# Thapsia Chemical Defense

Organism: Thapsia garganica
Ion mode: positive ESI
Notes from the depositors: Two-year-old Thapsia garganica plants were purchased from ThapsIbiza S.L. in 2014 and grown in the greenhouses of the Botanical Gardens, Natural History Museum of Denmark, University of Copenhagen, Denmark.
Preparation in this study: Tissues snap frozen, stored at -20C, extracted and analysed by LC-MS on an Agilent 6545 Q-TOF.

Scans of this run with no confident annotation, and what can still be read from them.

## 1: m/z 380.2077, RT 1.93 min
271.1691:100[C18H23O2+ (C2H7NO4 lost)] 211.1479:45[C16H19+ (C4H11NO6 lost)] 239.1429:38[C17H19O+ (C3H11NO5 lost)] 197.1322:37[C15H17+ (C5H13NO6 lost)] 327.1583:10[C20H23O4+ (2 H2O + NH3 lost)] 299.1638:9[C19H23O3+ (CH7NO3 lost)] 267.1375:9[C18H19O2+ (C2H11NO4 lost)] 317.1738:5[C19H25O4+ (CH5NO2 lost)] 313.1433:5[C19H21O4+ (CH9NO2 lost)] 257.1530:5[C17H21O2+ (C3H9NO4 lost)] 145.1011:3 285.1474:3 231.1004:3 272.1725:3 243.1365:3 169.1002:3 345.1693:2 205.1225:2
ID: Likely formula C20H26O6 ([M+NH4]+, ion C20H30NO6+). (p = 0.78)

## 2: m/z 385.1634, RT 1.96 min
341.1727:100[C19H26NaO4+ (CO2 lost)] 385.1621:13[precursor] 297.1830:11 342.1756:5 341.2639:2
ID: Tentative composition C20H26NaO6+. This scan alone may not settle the call. (p = 0.78)

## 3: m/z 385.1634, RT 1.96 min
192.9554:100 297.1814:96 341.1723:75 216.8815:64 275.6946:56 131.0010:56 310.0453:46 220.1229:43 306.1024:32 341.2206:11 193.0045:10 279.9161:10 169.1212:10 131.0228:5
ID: Tentative composition C20H26NaO6+. This scan alone may not settle the call. Much of the strong signal is not assigned to this ion.

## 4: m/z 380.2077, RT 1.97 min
271.1697:100[C18H23O2+ (C2H7NO4 lost)] 317.1748:30[C19H25O4+ (CH5NO2 lost)] 345.1693:29[C20H25O5+ (H2O + NH3 lost)] 299.1645:26[C19H23O3+ (CH7NO3 lost)] 380.2062:23[precursor] 327.1589:17[C20H23O4+ (2 H2O + NH3 lost)] 313.1446:16[C19H21O4+ (CH9NO2 lost)] 239.1435:15[C17H19O+ (C3H11NO5 lost)] 211.1480:10[C16H19+ (C4H11NO6 lost)] 272.1723:5 197.1321:5[C15H17+ (C5H13NO6 lost)] 285.1477:4[C18H21O3+ (C2H9NO3 lost)] 267.1380:4 240.1449:3 363.1753:3 271.2515:3 273.1844:2
ID: Likely formula C20H26O6 ([M+NH4]+, ion C20H30NO6+). (p = 0.70).
Structure candidates for C20H26O6 [M+NH4]+, most likely first: C=CC1(C)CCC2C(C)(C)C3C=C(CC(=O)OC)C2(OC3=O)C1C(=O)O, p=0.16; gibberellin A25, C=C1CC23CC1CCC2C1(C(=O)O)CCCC(C)(C(=O)O)C1C3C(=O)O, p=0.09; C=C1CC23CC1CCC2C12CC(OC)C(O)C(C)(C(=O)O1)C2C3C(=O)O, p=0.07; none of these, p=0.68

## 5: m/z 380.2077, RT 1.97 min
211.1477:100[C16H19+ (C4H11NO6 lost)] 197.1326:83[C15H17+ (C5H13NO6 lost)] 182.1089:39[C14H14+•] 169.1010:33[C13H13+] 239.1431:33[C17H19O+ (C3H11NO5 lost)] 196.1244:27[C15H16+•] 145.1009:22[C11H13+] 183.1168:21[C14H15+ (C6H15NO6 lost)] 157.1012:18[C12H13+] 217.0858:17[C13H13O3+ (C7H17NO3 lost)] 143.0854:15[C11H11+] 155.0851:14[C12H11+] 197.0951:8[C14H13O+ (C6H17NO5 lost)] 142.0771:8 43.0171:8[C2H3O+] 181.1010:7[C14H13+ (C6H17NO6 lost)] 231.1010:7[C14H15O3+ (C6H15NO3 lost)] 167.0848:7[C13H11+] 213.1640:7[C16H21+ (C4H9NO6 lost)] 170.1072:6 198.1393:6 69.0324:6[C4H5O+] 133.1014:6[C10H13+] 81.0706:6[C6H9+] 156.0938:6 183.0782:6 211.1111:6 192.1096:6
ID: Tentative composition C20H30NO6+. (p = 0.56)

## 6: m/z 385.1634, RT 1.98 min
385.1625:100[precursor] 341.1730:68[C19H26NaO4+ (CO2 lost)] 248.0489:13 247.0460:4 297.1846:4 204.0389:3 342.1796:2 249.0554:2 344.0674:2 318.1764:1
ID: Tentative composition C20H26NaO6+. This scan alone may not settle the call. (p = 0.71).
Structure candidates for C20H26O6 [M+Na]+, most likely first: Eremantholide B, CCC(C)C1(O)OC2CC3(C)OC(=CC3=O)C(C)=CC3OC(=O)C1(C)C32, p=0.18; none of these, p=0.82

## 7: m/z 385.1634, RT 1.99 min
41.0379:100[C3H5+] 188.0304:89[C7H8O6+•] 189.0331:61 181.9395:57 107.0485:55[C7H7O+] 176.0357:54 69.0696:53[C5H9+] 191.0644:28 79.0522:24 130.0653:22 189.2443:21 341.1697:17[C19H26NaO4+ (CO2 lost)] 186.0114:17 284.0908:10 221.0248:10 188.2203:10 171.0095:10 137.1689:6 79.0733:4 145.0285:4 41.0629:4 189.0827:3 284.1177:3 181.9990:2 308.3128:2
ID: Tentative composition C20H26NaO6+. This scan alone may not settle the call. (p = 0.71).
Structure candidates for C20H26O6 [M+Na]+, most likely first: Eremantholide B, CCC(C)C1(O)OC2CC3(C)OC(=CC3=O)C(C)=CC3OC(=O)C1(C)C32, p=0.18; none of these, p=0.82

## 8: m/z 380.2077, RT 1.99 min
271.1695:100[C18H23O2+ (C2H7NO4 lost)] 137.1320:56[C10H17+] 138.1362:50 380.2046:40[precursor] 363.1985:38 299.1639:25[C19H23O3+ (CH7NO3 lost)] 345.1690:23[C20H25O5+ (H2O + NH3 lost)] 317.1747:19[C19H25O4+ (CH5NO2 lost)] 226.0715:18[C10H12NO5+ (C10H18O lost)] 327.1602:17[C20H23O4+ (2 H2O + NH3 lost)] 280.1238:15 239.1431:14[C17H19O+ (C3H11NO5 lost)] 313.1428:11[C19H21O4+ (CH9NO2 lost)] 227.0716:11 293.1058:8 272.1697:7 359.1643:7 197.1308:6[C15H17+ (C5H13NO6 lost)] 360.1680:5 236.0960:5 211.1484:5[C16H19+ (C4H11NO6 lost)] 267.1365:5[C18H19O2+ (C2H11NO4 lost)] 279.1219:5[C15H19O5+ (C5H11NO lost)] 183.0634:4[C9H11O4+ (C11H19NO2 lost)] 234.1209:4 209.1164:4[C12H17O3+ (C8H13NO3 lost)] 241.1565:4[C17H21O+ (C3H9NO5 lost)] 113.0590:4
ID: Tentative composition C20H30NO6+. (p = 0.78)

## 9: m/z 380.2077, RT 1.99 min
211.1472:100[C16H19+ (C4H11NO6 lost)] 197.1317:66[C15H17+ (C5H13NO6 lost)] 145.1007:58[C11H13+] 182.1078:53[C14H14+•] 81.0704:38[C6H9+] 95.0851:27[C7H11+] 123.0439:25[C7H7O2+] 169.1004:25[C13H13+] 149.0216:20 137.1315:19[C10H17+] 82.0726:18 138.1347:16 183.1162:16[C14H15+ (C6H15NO6 lost)] 43.0175:15[C2H3O+] 131.0851:14[C10H11+] 183.0818:14 139.0405:14 217.0869:13[C13H13O3+ (C7H17NO3 lost)] 96.0867:12 135.0448:12[C8H7O2+] 161.0951:12[C11H13O+] 156.0910:12 69.0710:11 119.0846:11[C9H11+] 93.0714:11 206.1242:11 239.1411:10[C17H19O+ (C3H11NO5 lost)] 171.1159:10[C13H15+]
ID: Tentative composition C20H30NO6+. (p = 0.76)

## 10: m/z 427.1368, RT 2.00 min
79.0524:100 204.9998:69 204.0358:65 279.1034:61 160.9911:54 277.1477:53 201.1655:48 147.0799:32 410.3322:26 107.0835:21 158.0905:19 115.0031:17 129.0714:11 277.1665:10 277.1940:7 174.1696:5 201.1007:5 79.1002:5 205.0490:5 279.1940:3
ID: Tentative composition C21H24NaO8+. This scan alone may not settle the call.

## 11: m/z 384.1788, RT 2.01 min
188.0315:100[C8H7NNaO3+ (C12H20O2 lost)] 204.0382:42[C9H9NaO4+•] 247.0458:17 189.0356:13 145.0255:11[C7H6NaO2+] 118.9215:7 161.0200:6[C7H6NaO3+] 146.0681:5 191.0540:4 45.0322:4 160.0345:3 152.0693:3 205.0410:2
ID: Tentative composition C20H27NNaO5+. This scan alone may not settle the call. (p = 0.72)

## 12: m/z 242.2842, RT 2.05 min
55.0174:100 41.0384:49[C3H5+] 43.0535:49[C3H7+ (C13H29N lost)] 57.0691:38[C4H9+ (C12H27N lost)] 55.0541:14[C4H7+ (C12H29N lost)] 60.0430:11 74.9734:8 54.9834:6 56.0201:3 73.0295:3
ID: The ion is C16H36N+. Likely class: Organonitrogen compounds. (p = 1.00)

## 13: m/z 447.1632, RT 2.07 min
111.0414:100[C4H8NaO2+] 83.0490:57[C5H7O+] 209.0800:54[C11H13O4+] 347.1101:52 303.0851:21 291.1229:17[C16H19O5+ (C5H9NaO4 lost)] 447.1617:13[precursor] 89.0593:12[C4H9O2+] 215.0678:12[C11H12NaO3+] 55.0539:8[C4H7+] 157.0464:7[C5H10NaO4+] 147.0434:4[C9H7O2+] 111.0957:4 348.1119:4 123.0397:4 176.0449:3 373.1109:3 109.1004:3 386.2191:3 249.2558:3 313.1049:3 226.0430:3 137.0575:3 109.0626:2 43.0528:2 95.0839:2 145.0641:2 133.0644:2
ID: Likely formula C21H28O9 ([M+Na]+, ion C21H28NaO9+). (p = 0.88).
Structure candidates for C21H28O9 [M+Na]+, most likely first: CC=C(C)C(=O)OC(c1cc(OC)c2c(c1)OCO2)C(C)OC(=O)C(C)(O)C(C)O (in silico), p=0.16; none of these, p=0.84

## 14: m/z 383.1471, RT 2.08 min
383.1465:100[precursor] 339.1561:38[C19H24NaO4+ (CO2 lost)] 291.1007:23[C19H15O3+ (CH9NaO3 lost)] 323.1279:17[C20H19O4+ (H5NaO2 lost)] 351.1208:16[C19H20NaO5+ (CH4O lost)] 137.0597:12[C8H9O2+] 311.1613:12 161.0592:9[C10H9O2+] 215.0309:6[C10H8NaO4+ (C10H16O2 lost)] 259.0765:3[C18H11O2+ (C2H13NaO4 lost)] 295.1340:3[C19H19O3+ (CH5NaO3 lost)] 214.0226:2 263.1097:2 199.0742:2[C13H11O2+ (C7H13NaO4 lost)] 179.1108:2 340.1615:2 267.1564:2 43.0534:2[C3H7+] 248.0276:2 55.0163:2[CH4NaO+] 300.8648:2 365.1337:1 307.1259:1 253.0730:1 312.1630:1 292.1071:1
ID: Tentative composition C20H24NaO6+. This scan alone may not settle the call. (p = 0.90)

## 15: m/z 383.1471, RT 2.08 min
339.1568:100[C19H24NaO4+ (CO2 lost)] 351.1186:84[C19H20NaO5+ (CH4O lost)] 311.1622:59 291.1010:52[C19H15O3+ (CH9NaO3 lost)] 137.0606:22 383.1456:22[precursor] 292.1064:21 215.0318:20 93.0688:13[C7H9+] 259.0756:12[C18H11O2+ (C2H13NaO4 lost)] 161.0597:12[C10H9O2+] 248.0320:11[C12H8O6+•] 203.0870:10[C7H16NaO5+ (C13H8O lost)] 260.0818:9 199.0723:9[C11H12NaO2+ (C9H12O4 lost)] 133.0630:9[C7H10NaO+] 308.0999:8 280.1426:8 248.0820:7 235.1118:7[C17H15O+ (C3H9NaO5 lost)] 263.1051:6 71.0490:6[C4H7O+] 309.1906:6 55.0178:6[C3H3O+] 211.1452:6 249.0383:6[C12H9O6+ (C8H15Na lost)] 180.0939:6 57.0687:6[C4H9+]
ID: Tentative composition C20H24NaO6+. This scan alone may not settle the call. (p = 0.90)

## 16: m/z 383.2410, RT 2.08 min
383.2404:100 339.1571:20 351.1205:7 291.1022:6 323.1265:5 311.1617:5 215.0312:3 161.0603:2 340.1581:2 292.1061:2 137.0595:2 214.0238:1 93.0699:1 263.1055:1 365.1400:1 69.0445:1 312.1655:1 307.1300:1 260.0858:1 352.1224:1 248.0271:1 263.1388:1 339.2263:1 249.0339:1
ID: Tentative composition C19H36NaO6+. Another ion of the same compound would help confirm this.

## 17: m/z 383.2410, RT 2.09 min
137.0588:100[C8H9O2+] 107.0852:64[C8H11+] 248.0834:50 93.0700:49[C7H9+] 202.0767:46 219.0805:45 220.0850:43 105.0686:41[C8H9+] 276.0788:39 103.0541:39[C8H7+] 260.0799:34 91.0528:31 293.0795:25 176.0612:24 156.0570:24 133.0647:24[C9H9O+] 77.0380:24[C6H5+] 80.0568:24 127.0318:24 161.0592:24[C10H9O2+] 155.0479:24 215.0875:23[C8H16NaO5+ (C11H20O lost)] 113.0404:22 55.0177:22[C3H3O+] 66.0460:21 194.0693:21 122.0340:21 203.0845:21
ID: A weak lead: MG 16:1;O2, C19H36O6, [M+Na]+. Another ion of the same compound would help confirm this. (p = 0.51)

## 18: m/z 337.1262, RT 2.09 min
55.0530:100[C4H7+] 81.0699:78[C6H9+] 79.0531:58[C6H7+] 54.9868:57 71.0490:53[C4H7O+] 251.0728:53 109.1001:36[C8H13+] 263.1322:25 136.9301:9 251.1137:5[C10H19O7+ (C5H3Na lost)] 55.0154:5[CH4NaO+] 81.1076:5 251.1575:4 55.0860:4 71.0928:4 79.0811:3 79.0958:3
ID: Likely formula C15H22O7 ([M+Na]+, ion C15H22NaO7+). This scan alone may not settle the call. (p = 0.90)

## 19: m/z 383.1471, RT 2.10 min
351.1194:100[C19H20NaO5+ (CH4O lost)] 339.1566:61[C19H24NaO4+ (CO2 lost)] 215.0308:51[C10H8NaO4+ (C10H16O2 lost)] 311.1609:49[C18H24NaO3+ (C2O3 lost)] 259.0746:24[C18H11O2+ (C2H13NaO4 lost)] 291.1009:18[C19H15O3+ (CH9NaO3 lost)] 248.0291:17 137.0581:16[C6H10NaO2+] 93.0692:12[C7H9+] 383.1461:12[precursor] 307.1290:10[C18H20NaO3+ (C2H4O3 lost)] 199.0741:9[C13H11O2+ (C7H13NaO4 lost)] 161.0587:8[C10H9O2+] 214.0241:7 340.1593:7 281.1390:5[C15H21O5+ (C5H3NaO lost)] 295.0891:5 278.0906:5 312.1687:5 162.0660:4 119.0857:4 309.1950:3 352.1260:3 79.0539:3 306.1209:3
ID: Likely formula C20H24O6 ([M+Na]+, ion C20H24NaO6+). This scan alone may not settle the call. (p = 0.86)
